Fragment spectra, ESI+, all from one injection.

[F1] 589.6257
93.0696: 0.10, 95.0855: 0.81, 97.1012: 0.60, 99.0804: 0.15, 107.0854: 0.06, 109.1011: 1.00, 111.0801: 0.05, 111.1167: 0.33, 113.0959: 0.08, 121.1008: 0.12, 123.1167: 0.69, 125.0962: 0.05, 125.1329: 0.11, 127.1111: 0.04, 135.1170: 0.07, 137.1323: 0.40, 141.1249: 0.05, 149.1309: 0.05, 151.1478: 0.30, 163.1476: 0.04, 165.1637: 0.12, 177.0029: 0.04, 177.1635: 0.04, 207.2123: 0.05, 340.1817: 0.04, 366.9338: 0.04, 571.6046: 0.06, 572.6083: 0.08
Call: Formula candidates: C41H81O+ 0.61. If right, neutral C41H80O, [M+H]+. If C41H81O+: peaks explained: 165.1637 C12H21+, 151.1478 C11H19+, 137.1323 C10H17+, 135.1170 C10H15+, 127.1111 C8H15O+, 125.1329 C9H17+, 125.0962 C8H13O+, 123.1167 C9H15+, 121.1008 C9H13+, 113.0959 C7H13O+, 111.1167 C8H15+, 111.0801 C7H11O+, 109.1011 C8H13+, 107.0854 C8H11+, 99.0804 C6H11O+, 97.1012 C7H13+, 95.0855 C7H11+, 93.0696 C7H9+. Eluted at 68.6 min.

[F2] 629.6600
93.0699: 0.02 [C7H9+], 95.0855: 0.10 [C7H11+], 97.0649: 0.03 [C6H9O+], 97.1011: 0.08 [C7H13+], 99.1169: 0.02 [C7H15+], 107.0855: 0.04 [C8H11+], 109.1011: 0.15 [C8H13+], 111.1167: 0.06 [C8H15+], 121.1011: 0.06 [C9H13+], 123.1168: 0.15 [C9H15+], 125.0961: 0.04 [C8H13O+], 125.1322: 0.03 [C9H17+], 135.1166: 0.05 [C10H15+], 137.1324: 0.06 [C10H17+], 139.1116: 0.02 [C9H15O+], 149.1323: 0.06 [C11H17+], 151.1481: 0.05 [C11H19+], 163.1477: 0.03 [C12H19+], 165.1634: 0.03 [C12H21+], 167.1428: 0.08 [C11H19O+], 177.1634: 0.03 [C13H21+], 191.1792: 0.07 [C14H23+], 205.1947: 0.02 [C15H25+], 265.2519: 0.02 [C18H33O+], 395.2628: 0.01, 554.6094: 0.02, 611.6518: 0.05 [C44H83+], 629.6636: 1.00 [precursor]
Call: Best ion formula, uncertain: C44H85O+. Eluted at 68.4 min.

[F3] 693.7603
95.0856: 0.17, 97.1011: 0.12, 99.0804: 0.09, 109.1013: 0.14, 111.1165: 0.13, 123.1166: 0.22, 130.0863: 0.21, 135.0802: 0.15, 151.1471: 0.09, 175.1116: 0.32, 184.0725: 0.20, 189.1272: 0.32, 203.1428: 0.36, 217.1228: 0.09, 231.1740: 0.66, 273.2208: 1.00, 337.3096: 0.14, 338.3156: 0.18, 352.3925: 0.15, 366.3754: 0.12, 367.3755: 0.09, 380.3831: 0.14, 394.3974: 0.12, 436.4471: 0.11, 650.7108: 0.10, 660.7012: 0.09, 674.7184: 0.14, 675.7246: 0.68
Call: By mass alone: 123.1166 C9H15+, 111.1165 C8H15+, 109.1013 C8H13+, 97.1011 C7H13+, 95.0856 C7H11+. Eluted at 68.6 min.

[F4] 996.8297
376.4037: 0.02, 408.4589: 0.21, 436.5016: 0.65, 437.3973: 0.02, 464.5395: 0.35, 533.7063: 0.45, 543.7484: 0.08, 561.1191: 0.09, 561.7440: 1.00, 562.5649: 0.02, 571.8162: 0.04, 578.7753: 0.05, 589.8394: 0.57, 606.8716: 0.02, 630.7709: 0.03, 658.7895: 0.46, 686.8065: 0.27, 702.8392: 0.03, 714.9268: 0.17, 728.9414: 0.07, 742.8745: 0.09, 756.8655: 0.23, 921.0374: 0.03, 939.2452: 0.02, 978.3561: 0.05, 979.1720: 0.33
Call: Best ion formula, uncertain: C59H115NO8P+. A better scan would help confirm this. Eluted at 68.7 min.

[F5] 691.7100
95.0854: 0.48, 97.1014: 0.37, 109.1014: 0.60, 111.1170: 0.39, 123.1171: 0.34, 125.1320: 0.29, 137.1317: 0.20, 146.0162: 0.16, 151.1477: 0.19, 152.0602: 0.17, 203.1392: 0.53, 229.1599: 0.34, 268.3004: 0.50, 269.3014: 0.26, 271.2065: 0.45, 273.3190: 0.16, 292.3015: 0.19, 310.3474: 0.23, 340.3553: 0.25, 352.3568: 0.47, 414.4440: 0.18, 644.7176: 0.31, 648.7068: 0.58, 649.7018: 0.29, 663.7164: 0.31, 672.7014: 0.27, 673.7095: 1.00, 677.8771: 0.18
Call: Mass differences fit CO to 663.7164, C2H2O to 649.7018, HNCO to 648.7068. By mass alone: 151.1477 C11H19+, 137.1317 C10H17+, 125.1320 C9H17+, 123.1171 C9H15+, 111.1170 C8H15+, 109.1014 C8H13+, 97.1014 C7H13+, 95.0854 C7H11+. Eluted at 68.6 min.

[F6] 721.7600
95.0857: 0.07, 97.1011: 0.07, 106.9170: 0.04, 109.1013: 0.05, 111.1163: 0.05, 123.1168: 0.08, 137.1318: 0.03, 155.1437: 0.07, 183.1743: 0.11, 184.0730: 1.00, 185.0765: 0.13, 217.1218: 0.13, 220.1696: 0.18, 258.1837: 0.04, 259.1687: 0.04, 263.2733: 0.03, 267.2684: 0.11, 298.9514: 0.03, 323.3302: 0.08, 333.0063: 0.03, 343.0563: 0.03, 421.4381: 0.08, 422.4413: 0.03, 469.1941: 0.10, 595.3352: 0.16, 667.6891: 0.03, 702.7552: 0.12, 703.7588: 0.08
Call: By mass alone: 155.1437 C10H19O+, 123.1168 C9H15+, 111.1163 C8H15+, 109.1013 C8H13+, 97.1011 C7H13+, 95.0857 C7H11+. Eluted at 68.7 min.

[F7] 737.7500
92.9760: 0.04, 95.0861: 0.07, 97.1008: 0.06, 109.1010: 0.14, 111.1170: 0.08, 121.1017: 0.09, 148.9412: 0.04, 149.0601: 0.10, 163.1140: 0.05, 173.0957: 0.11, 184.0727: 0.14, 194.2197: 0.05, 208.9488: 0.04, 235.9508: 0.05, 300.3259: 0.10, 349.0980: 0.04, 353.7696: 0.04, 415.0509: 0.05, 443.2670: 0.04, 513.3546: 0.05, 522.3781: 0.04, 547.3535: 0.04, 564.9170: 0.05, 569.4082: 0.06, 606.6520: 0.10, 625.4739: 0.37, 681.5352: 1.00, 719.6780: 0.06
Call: By mass alone: 121.1017 C9H13+, 111.1170 C8H15+, 109.1010 C8H13+, 97.1008 C7H13+, 95.0861 C7H11+. Eluted at 68.5 min.

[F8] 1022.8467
93.0697: 0.15 [C7H9+], 95.0855: 0.41 [C7H11+], 97.0647: 0.14 [C6H9O+], 97.1012: 0.16 [C7H13+], 107.0854: 0.14 [C8H11+], 109.1012: 0.23 [C8H13+], 111.1166: 0.08 [C8H15+], 121.1010: 0.29 [C9H13+], 123.1168: 0.13 [C9H15+], 133.1012: 0.09 [C10H13+], 135.1166: 0.20 [C10H15+], 154.0262: 0.28 [C7H6O4+•], 184.0730: 0.07, 210.0517: 0.10, 279.2682: 0.12 [C19H35O+], 305.2838: 0.22 [C21H37O+], 310.3099: 0.26 [C20H40NO+], 338.3412: 1.00 [C22H44NO+], 339.2891: 0.15 [C21H39O3+], 366.3723: 0.80 [C24H48NO+], 376.2607: 0.08, 402.2764: 0.36, 559.5047: 0.11, 586.5901: 0.12 [C40H76NO+], 587.5366: 0.10 [C39H71O3+], 614.6216: 0.10 [C42H80NO+], 684.5663: 0.26, 712.6019: 0.14 [C49H78NO2+]
Call: Best ion formula, uncertain: C68H112NO5+. Another ion of the same compound would help confirm this. Eluted at 68.7 min.

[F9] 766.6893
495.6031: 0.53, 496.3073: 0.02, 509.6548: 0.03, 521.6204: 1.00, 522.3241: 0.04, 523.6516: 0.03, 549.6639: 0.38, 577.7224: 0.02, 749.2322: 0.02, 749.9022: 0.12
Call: Composition C47H92NO6+; not identified further. A better scan would help confirm this. Eluted at 68.8 min.

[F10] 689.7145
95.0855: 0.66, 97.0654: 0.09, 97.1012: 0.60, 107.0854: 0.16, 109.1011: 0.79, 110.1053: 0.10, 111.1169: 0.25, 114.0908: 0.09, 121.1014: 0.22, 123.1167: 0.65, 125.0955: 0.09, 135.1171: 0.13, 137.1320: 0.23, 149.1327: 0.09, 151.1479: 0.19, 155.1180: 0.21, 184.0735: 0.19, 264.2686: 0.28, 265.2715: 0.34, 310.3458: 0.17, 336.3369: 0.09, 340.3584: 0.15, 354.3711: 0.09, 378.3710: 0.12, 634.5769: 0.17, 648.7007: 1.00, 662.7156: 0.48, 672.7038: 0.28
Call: By mass alone: 151.1479 C11H19+, 149.1327 C11H17+, 137.1320 C10H17+, 135.1171 C10H15+, 123.1167 C9H15+, 121.1014 C9H13+, 111.1169 C8H15+, 109.1011 C8H13+, 107.0854 C8H11+, 97.1012 C7H13+, 97.0654 C6H9O+, 95.0855 C7H11+. Eluted at 68.7 min.

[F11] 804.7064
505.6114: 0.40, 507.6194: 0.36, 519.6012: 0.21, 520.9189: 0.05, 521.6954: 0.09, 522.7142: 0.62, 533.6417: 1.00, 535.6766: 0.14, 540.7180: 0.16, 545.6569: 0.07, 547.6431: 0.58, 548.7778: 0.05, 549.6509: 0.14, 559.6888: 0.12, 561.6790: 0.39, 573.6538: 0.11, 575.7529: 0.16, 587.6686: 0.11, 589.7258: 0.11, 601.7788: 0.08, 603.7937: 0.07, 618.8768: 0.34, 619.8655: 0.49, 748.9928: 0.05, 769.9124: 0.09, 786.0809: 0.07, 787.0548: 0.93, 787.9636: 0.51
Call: Best ion formula, uncertain: C50H94NO6+. Eluted at 68.8 min.

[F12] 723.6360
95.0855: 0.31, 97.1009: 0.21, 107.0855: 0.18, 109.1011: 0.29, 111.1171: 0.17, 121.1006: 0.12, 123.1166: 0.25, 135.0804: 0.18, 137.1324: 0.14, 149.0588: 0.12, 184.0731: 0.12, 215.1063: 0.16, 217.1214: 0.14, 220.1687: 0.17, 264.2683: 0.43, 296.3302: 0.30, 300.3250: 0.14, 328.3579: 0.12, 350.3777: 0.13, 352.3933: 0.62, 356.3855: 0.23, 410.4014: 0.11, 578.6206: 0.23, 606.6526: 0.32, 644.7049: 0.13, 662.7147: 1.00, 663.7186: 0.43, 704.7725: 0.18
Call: By mass alone: 137.1324 C10H17+, 123.1166 C9H15+, 121.1006 C9H13+, 111.1171 C8H15+, 109.1011 C8H13+, 107.0855 C8H11+, 97.1009 C7H13+, 95.0855 C7H11+. Eluted at 68.7 min.

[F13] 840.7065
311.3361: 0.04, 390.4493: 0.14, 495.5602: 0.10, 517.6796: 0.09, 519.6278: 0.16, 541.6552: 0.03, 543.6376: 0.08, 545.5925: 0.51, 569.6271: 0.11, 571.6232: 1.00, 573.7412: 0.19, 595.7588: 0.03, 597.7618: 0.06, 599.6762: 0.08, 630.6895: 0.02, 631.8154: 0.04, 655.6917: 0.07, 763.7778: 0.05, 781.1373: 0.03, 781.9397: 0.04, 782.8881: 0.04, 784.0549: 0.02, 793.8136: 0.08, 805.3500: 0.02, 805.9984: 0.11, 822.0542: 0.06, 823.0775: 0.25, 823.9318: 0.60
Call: Best ion formula, uncertain: C53H94NO6+. Eluted at 68.6 min.

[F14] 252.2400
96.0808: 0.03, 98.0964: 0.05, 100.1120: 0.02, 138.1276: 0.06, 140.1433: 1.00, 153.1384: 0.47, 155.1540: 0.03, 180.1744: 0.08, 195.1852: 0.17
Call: Not annotated. Eluted at 68.5 min.

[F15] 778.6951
95.0856: 0.39 [C7H11+], 97.1013: 0.21 [C7H13+], 109.1013: 0.32 [C8H13+], 111.0805: 0.10 [C7H11O+], 111.1167: 0.11 [C8H15+], 121.1011: 0.29 [C9H13+], 123.1169: 0.25 [C9H15+], 135.1168: 0.24 [C10H15+], 137.1327: 0.12 [C10H17+], 149.1326: 0.14 [C11H17+], 237.2212: 0.15 [C16H29O+], 266.2845: 0.13 [C18H36N+], 284.2945: 0.21 [C18H38NO+], 285.2419: 0.12 [C17H33O3+], 311.2572: 0.10 [C19H35O3+], 479.4092: 0.42 [C30H55O4+], 481.4248: 0.18 [C30H57O4+], 493.4241: 0.21 [C31H57O4+], 505.4242: 0.26 [C32H57O4+], 507.4404: 1.00 [C32H59O4+], 519.4408: 0.17 [C33H59O4+], 521.4567: 0.45 [C33H61O4+], 522.5241: 0.65 [C34H68NO2+], 533.4552: 0.35 [C34H61O4+], 535.4716: 0.45 [C34H63O4+], 540.5359: 0.11 [C34H70NO3+], 547.4706: 0.16 [C35H63O4+], 561.4871: 0.18 [C36H65O4+]
Call: Best ion formula, uncertain: C48H92NO6+. A better scan would help confirm this. Eluted at 68.6 min.

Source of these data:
Source: Homo sapiens
MS platform: LTQ Orbitrap Velos
Treatment: icMERS-CoV infection
Material: primary human airway epithelial cells
Method: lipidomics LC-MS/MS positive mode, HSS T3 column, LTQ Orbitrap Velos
Time: 24 h
Dataset: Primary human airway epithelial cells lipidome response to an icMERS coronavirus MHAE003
